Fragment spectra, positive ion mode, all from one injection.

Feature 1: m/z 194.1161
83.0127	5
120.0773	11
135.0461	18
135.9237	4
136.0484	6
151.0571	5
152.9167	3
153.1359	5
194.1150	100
Ion formula probably C11H16NO2+. This scan alone may not settle the call. RT 10.5 min.

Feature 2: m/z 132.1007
86.0958	86 <C5H12N+>
87.1006	5
88.0035	5
93.9553	4
109.0217	4
111.0191	6
121.9654	9
132.1008	100 <C6H14NO2+ precursor>
Likely formula C6H13NO2 ([M+H]+, ion C6H14NO2+). This scan alone may not settle the call. RT 10.5 min.
Candidates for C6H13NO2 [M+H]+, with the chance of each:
  Leucine, CC(C)CC(N)C(=O)O (0.46)
  Isoleucine, CCC(C)C(N)C(=O)O (0.04)
  none of these (0.50)

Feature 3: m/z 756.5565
184.0726	100 <C5H15NO4P+>
185.0791	8 <C9H13O4+>
756.5561	39 <C42H79NO8P+ precursor>
Likely formula C42H78NO8P ([M+H]+, ion C42H79NO8P+). Likely class: Glycerophospholipids. RT 11.0 min.

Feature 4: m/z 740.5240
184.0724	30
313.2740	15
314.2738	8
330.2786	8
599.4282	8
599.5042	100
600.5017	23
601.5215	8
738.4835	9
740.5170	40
Composition C41H75NO8P+; not identified further. RT 10.7 min.

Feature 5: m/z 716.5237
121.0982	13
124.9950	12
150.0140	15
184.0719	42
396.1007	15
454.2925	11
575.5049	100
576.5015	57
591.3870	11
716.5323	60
Precursor loses C2H8NO4P to 575.5049. RT 11.5 min.

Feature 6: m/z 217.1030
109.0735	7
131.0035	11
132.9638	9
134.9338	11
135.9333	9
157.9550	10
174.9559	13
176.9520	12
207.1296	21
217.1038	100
Reads as inorganic or metal-containing ion. This scan alone may not settle the call. RT 10.5 min.

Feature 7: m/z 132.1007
86.0186	7
86.0947	100 <C5H12N+>
97.0103	6
97.9987	9
101.0086	7
111.0160	8
117.0597	6
121.0240	8
132.1015	95 <C6H14NO2+ precursor>
Tentatively Leucine, CC(C)CC(N)C(=O)O or a related isomer (C6H13NO2, [M+H]+). Likely class: Carboxylic acids and derivatives. This scan alone may not settle the call. RT 10.5 min.
Candidates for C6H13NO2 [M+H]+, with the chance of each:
  Leucine, CC(C)CC(N)C(=O)O (0.53)
  Isoleucine, CCC(C)C(N)C(=O)O (0.05)
  none of these (0.42)

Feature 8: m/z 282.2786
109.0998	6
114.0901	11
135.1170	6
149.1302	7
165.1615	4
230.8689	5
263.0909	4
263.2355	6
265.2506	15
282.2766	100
Composition C18H36NO+; not identified further. RT 10.4 min.

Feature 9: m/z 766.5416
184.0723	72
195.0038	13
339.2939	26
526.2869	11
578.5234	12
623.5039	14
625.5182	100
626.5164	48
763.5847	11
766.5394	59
Precursor loses C2H8NO4P to 625.5182. RT 11.1 min.

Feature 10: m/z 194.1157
135.0422	40 <C8H7O2+>
136.0040	5
167.0620	9
185.0132	9
194.1170	100 <C11H16NO2+ precursor>
Ion formula probably C11H16NO2+. This scan alone may not settle the call. RT 11.1 min.

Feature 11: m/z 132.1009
84.9946	6
86.0945	100 <C5H12N+>
88.0036	21
100.0086	7
101.0129	6
109.0142	6
111.0203	33
112.0192	6
125.9480	6
132.0998	93 <C6H14NO2+ precursor>
Ion formula probably C6H14NO2+. This scan alone may not settle the call. RT 11.1 min.
Candidates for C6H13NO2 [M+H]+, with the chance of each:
  Leucine, CC(C)CC(N)C(=O)O (0.40)
  Isoleucine, CCC(C)C(N)C(=O)O (0.05)
  none of these (0.55)

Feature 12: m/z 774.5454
121.0993	20 <C9H13+>
133.1010	12 <C10H13+>
184.0717	100 <C5H15NO4P+>
292.2978	22 <C20H38N+>
385.2727	89 <C25H37O3+>
386.2793	21
390.2820	40
633.5232	31 <C43H69O3+>
634.5382	19
774.5376	83 <C45H77NO7P+ precursor>
Ion formula probably C45H77NO7P+. Likely class: Glycerophospholipids. RT 11.3 min.

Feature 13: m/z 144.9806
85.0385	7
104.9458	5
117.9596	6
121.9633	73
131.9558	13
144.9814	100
Reads as inorganic or metal-containing ion. This scan alone may not settle the call. RT 11.3 min.

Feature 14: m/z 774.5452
146.9795	15
184.0730	100
195.0037	21 <C5H8O6P+>
279.2853	13
385.2719	92 <C25H37O3+>
386.2810	19
390.2807	28
633.5319	27 <C40H74O3P+>
772.5085	20
774.5366	70 <C45H77NO7P+ precursor>
Ion formula probably C45H77NO7P+. Likely class: Glycerophospholipids. RT 11.3 min.

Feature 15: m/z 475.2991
251.0446	77 <C12H12O4P+>
307.1053	76 <C16H20O4P+>
308.1151	20
363.1720	100 <C20H28O4P+>
364.1761	20
419.2355	60
420.2339	17
473.2803	13
473.3545	9
475.2954	63 <C28H44O4P+ precursor>
Ion formula probably C28H44O4P+. RT 10.9 min.
Candidates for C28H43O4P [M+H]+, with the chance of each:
  bis(2,4-ditert-butylphenyl) hydrogen phosphate, CC(C)(C)c1ccc(OP(=O)(O)Oc2ccc(C(C)(C)C)cc2C(C)(C)C)c(C(C)(C)C)c1 (0.47)
  none of these (0.53)

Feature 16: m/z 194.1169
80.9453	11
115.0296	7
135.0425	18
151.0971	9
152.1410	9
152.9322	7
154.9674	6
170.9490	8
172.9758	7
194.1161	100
Likely formula C11H15NO2 ([M+H]+, ion C11H16NO2+). RT 11.1 min.

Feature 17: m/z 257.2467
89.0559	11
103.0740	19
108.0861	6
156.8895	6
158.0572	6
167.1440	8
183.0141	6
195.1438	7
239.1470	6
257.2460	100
Tentatively Ethyl myristate, CCCCCCCCCCCCCC(=O)OCC or a related isomer (C16H32O2, [M+H]+). RT 10.9 min.

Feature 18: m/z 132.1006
86.0951	84 <C5H12N+>
90.0500	4
101.9370	4
111.0195	6
121.0209	4
121.9613	5
124.9606	4
132.1004	100 <C6H14NO2+ precursor>
Likely formula C6H13NO2 ([M+H]+, ion C6H14NO2+). This scan alone may not settle the call. RT 10.5 min.
Candidates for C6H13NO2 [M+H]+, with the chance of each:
  Leucine, CC(C)CC(N)C(=O)O (0.46)
  Isoleucine, CCC(C)C(N)C(=O)O (0.04)
  none of these (0.50)

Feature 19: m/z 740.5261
184.0706	35 <C5H15NO4P+>
201.1852	9
203.1773	20 <C15H23+>
313.2671	27
393.2460	8
505.1443	11
566.1215	9
599.5017	100 <C39H67O4+>
600.5013	45
740.5226	74 <C41H75NO8P+ precursor>
Ion formula probably C41H75NO8P+. This scan alone may not settle the call. RT 10.5 min.

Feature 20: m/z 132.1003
86.0964	81 <C5H12N+>
88.0048	12
90.0532	10 <C3H8NO2+>
97.0082	14
97.9984	5
111.0204	8
112.9655	5
120.0271	15
121.9613	6
132.1008	100 <C6H14NO2+ precursor>
Ion formula probably C6H14NO2+. This scan alone may not settle the call. RT 11.1 min.
Candidates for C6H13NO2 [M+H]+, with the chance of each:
  Leucine, CC(C)CC(N)C(=O)O (0.15)
  Isoleucine, CCC(C)C(N)C(=O)O (0.06)
  none of these (0.79)

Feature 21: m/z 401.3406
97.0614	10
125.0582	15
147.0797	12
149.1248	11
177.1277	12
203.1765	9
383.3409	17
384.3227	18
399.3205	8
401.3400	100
Ion formula probably C27H45O2+. RT 11.4 min.

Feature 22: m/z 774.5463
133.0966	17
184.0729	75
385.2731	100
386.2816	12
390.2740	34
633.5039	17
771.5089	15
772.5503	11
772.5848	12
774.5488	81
No confident match or formula. RT 11.4 min.

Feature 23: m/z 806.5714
86.0963	4 <C5H12N+>
124.9986	4 <C2H6O4P+>
146.9822	7 <C4H4O4P+>
184.0725	100 <C5H15NO4P+>
749.5182	5
804.5377	7
806.5660	25 <C46H81NO8P+ precursor>
Likely formula C46H80NO8P ([M+H]+, ion C46H81NO8P+). Likely class: Glycerophospholipids. RT 11.2 min.

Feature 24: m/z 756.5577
184.0726	100 <C5H15NO4P+>
185.0778	8
542.3943	4
756.5508	30 <C42H79NO8P+ precursor>
Likely formula C42H78NO8P ([M+H]+, ion C42H79NO8P+). Likely class: Glycerophospholipids. This scan alone may not settle the call. RT 10.9 min.

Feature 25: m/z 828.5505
146.9763	5
184.0718	21
185.0758	5
623.5116	5
645.4866	24 <C43H65O4+>
646.4882	10
769.4767	21 <C43H71NaO8P+>
770.4889	5
825.4761	5
828.5511	100 <C46H80NNaO8P+ precursor>
Probably PC 38:6, C46H80NO8P, as [M+Na]+. RT 11.4 min.

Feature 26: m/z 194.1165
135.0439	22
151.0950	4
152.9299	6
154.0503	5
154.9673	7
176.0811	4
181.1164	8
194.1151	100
Ion formula probably C11H16NO2+. RT 11.0 min.

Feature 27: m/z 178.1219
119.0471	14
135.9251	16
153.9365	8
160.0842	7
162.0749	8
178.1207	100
Ion formula probably C11H16NO+. This scan alone may not settle the call. RT 11.3 min.

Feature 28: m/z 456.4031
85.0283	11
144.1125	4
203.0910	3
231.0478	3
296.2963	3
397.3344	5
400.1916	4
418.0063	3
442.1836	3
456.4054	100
Ion formula probably C27H54NO4+. RT 10.4 min.

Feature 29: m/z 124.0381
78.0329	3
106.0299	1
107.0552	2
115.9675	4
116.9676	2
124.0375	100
Ion formula probably C6H6NO2+. RT 11.2 min.

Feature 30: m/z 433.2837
188.1053	7 <C12H14NO+>
203.1152	3 <C12H15N2O+>
216.1353	21 <C14H18NO+>
231.1492	9 <C14H19N2O+>
361.1882	3 <C23H25N2O2+>
375.2035	9 <C24H27N2O2+>
377.2186	3 <C24H29N2O2+>
417.2611	4
418.2682	4
433.2836	100 <C28H37N2O2+ precursor>
[M+H]+ of C28H36N2O2; best candidate, uncertain: CCOc1ccc2c(c1)C(C)=CC(C)(C)N2c1cc(OCC)cc2c1NC(C)(C)C=C2C. RT 11.4 min.
Candidates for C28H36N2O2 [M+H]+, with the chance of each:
  CCOc1ccc2c(c1)C(C)=CC(C)(C)N2c1cc(OCC)cc2c1NC(C)(C)C=C2C (0.67)
  none of these (0.33)

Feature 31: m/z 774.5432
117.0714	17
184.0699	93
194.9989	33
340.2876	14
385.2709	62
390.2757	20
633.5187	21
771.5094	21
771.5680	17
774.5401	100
Ion formula probably C45H77NO7P+. RT 11.3 min.

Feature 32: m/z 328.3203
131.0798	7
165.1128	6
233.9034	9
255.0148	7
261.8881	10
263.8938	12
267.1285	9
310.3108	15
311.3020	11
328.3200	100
Composition C20H42NO2+; not identified further. RT 10.6 min.

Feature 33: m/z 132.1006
79.0014	12
86.0759	17
86.0946	93 <C5H12N+>
88.0374	9 <C3H6NO2+>
91.0027	8
97.0078	10
111.0178	8
114.0881	5
121.9667	14
132.1008	100 <C6H14NO2+ precursor>
Likely formula C6H13NO2 ([M+H]+, ion C6H14NO2+). RT 11.1 min.
Candidates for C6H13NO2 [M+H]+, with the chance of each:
  Leucine, CC(C)CC(N)C(=O)O (0.22)
  none of these (0.78)

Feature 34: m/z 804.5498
86.0946	9 <C5H12N+>
146.9833	7 <C4H4O4P+>
184.0713	100 <C5H15NO4P+>
599.5359	10 <C40H71O3+>
621.4825	12
745.4767	10 <C43H70O8P+>
750.4888	7
801.4369	7
802.5474	8
804.5526	47 <C46H79NO8P+ precursor>
Probably PC 38:7, C46H78NO8P, as [M+H]+. RT 11.1 min.

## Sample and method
Sample origin: Mus musculus
Acquired on: Bruker impact HD (Q-TOF)
Time: embryonic day 15.5
Data set: Maternal and fetal metabolites during MIA (mosue) E15.5
Keywords: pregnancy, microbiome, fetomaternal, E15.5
